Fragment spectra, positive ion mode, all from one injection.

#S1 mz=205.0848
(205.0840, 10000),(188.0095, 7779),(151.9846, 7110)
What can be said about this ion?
Tentative composition C12H13O3+. This scan alone may not settle the call. Retention 65.5 min.

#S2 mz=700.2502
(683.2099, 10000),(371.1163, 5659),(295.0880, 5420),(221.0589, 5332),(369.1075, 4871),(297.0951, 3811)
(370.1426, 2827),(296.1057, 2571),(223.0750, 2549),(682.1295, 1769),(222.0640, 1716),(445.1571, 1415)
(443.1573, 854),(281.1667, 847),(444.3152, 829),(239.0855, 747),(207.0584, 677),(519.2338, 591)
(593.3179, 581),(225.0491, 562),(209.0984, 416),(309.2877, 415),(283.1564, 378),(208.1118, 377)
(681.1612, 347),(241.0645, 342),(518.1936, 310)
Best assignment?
Reads as siloxane background ion. This scan alone may not settle the call. Retention 64.7 min.

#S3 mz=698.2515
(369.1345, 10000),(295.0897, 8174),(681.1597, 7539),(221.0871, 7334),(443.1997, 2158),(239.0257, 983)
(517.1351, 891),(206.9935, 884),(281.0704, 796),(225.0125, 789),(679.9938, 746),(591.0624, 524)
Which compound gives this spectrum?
Reads as siloxane background ion. This scan alone may not settle the call. Retention 64.6 min.

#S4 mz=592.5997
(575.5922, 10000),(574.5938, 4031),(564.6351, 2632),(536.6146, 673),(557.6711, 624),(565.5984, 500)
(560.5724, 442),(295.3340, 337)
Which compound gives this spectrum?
Ion formula C39H78NO2+; adduct and structure open. This scan alone may not settle the call. Retention 65.1 min.

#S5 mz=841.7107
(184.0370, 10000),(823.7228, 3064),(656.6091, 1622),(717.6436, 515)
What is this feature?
Probably SM 44:2;O2, C49H97N2O6P, as [M+H]+. This scan alone may not settle the call. Retention 64.9 min.
Peak assignments: 656.6091 C40H83NO3P+ (loss of C9H15NO3); 184.0370 C4H11NO5P+

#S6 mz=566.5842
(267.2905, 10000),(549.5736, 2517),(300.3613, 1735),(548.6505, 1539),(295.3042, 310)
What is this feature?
Tentative composition C37H76NO2+. Retention 64.8 min.

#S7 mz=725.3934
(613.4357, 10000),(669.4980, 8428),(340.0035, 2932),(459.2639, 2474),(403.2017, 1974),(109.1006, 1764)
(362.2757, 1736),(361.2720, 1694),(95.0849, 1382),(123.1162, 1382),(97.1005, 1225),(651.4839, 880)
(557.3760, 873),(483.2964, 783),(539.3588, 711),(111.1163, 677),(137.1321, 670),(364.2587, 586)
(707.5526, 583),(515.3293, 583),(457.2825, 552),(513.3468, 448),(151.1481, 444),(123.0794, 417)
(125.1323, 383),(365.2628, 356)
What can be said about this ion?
Small ions: 137.1321 C10H17+, 123.1162 C9H15+, 111.1163 C8H15+, 109.1006 C8H13+, 97.1005 C7H13+, 95.0849 C7H11+. Retention 65.3 min.

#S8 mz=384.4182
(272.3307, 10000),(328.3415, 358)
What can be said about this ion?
Ion formula C25H54NO+; adduct and structure open. This scan alone may not settle the call. Retention 65.5 min.

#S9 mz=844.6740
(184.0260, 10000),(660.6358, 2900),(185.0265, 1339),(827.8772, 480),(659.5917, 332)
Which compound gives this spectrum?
Tentative composition C48H95NO8P+. This scan alone may not settle the call. Some main peaks are unassigned, so the spectrum may be mixed. Retention 64.6 min.

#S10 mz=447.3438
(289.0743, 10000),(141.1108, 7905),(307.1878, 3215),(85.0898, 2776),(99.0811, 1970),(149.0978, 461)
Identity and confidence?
Tentative composition C28H47O4+. This scan alone may not settle the call. Some main peaks are unassigned, so the spectrum may be mixed. Retention 65.2 min.

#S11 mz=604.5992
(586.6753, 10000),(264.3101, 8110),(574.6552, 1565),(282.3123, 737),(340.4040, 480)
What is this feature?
Ion formula C40H78NO2+; adduct and structure open. This scan alone may not settle the call. Some main peaks are unassigned, so the spectrum may be mixed. Retention 64.8 min.

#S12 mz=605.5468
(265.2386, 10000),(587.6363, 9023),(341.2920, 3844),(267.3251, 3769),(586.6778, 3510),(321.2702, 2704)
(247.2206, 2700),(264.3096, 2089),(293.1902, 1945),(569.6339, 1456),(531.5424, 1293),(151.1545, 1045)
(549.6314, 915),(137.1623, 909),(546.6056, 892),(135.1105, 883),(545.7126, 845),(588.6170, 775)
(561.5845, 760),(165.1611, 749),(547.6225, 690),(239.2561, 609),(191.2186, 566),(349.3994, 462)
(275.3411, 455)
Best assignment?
Ion formula C39H73O4+; adduct and structure open. This scan alone may not settle the call. Retention 64.6 min.

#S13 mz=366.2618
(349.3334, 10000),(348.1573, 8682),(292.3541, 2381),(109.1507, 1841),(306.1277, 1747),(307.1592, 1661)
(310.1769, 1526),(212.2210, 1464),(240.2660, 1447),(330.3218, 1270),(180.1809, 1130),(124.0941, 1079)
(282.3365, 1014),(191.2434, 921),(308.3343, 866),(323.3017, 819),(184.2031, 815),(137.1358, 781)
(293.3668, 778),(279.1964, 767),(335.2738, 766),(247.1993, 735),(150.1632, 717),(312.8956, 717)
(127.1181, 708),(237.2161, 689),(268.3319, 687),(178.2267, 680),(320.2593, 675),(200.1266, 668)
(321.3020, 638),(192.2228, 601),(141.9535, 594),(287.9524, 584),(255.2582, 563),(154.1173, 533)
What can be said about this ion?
Tentative composition C21H36NO4+. Retention 65.1 min.

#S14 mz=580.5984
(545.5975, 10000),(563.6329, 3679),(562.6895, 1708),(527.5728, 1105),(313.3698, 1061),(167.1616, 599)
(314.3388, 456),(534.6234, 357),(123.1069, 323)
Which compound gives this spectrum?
Tentative composition C38H78NO2+. This scan alone may not settle the call. Some main peaks are unassigned, so the spectrum may be mixed. Retention 65.3 min.

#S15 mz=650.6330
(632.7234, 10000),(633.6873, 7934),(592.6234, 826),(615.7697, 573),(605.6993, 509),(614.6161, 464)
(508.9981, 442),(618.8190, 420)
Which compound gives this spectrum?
Reads as inorganic or metal-containing ion. Retention 64.9 min.

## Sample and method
Sample origin: Homo sapiens
Acquired on: LTQ Orbitrap Velos
Preparation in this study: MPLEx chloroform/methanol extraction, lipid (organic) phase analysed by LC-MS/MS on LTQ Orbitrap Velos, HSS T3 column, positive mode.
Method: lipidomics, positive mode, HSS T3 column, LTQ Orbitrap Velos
Treatment: mock infection
Extract: MPLEx chloroform phase (lipids)
Material: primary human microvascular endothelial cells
Time: 12 h
Title: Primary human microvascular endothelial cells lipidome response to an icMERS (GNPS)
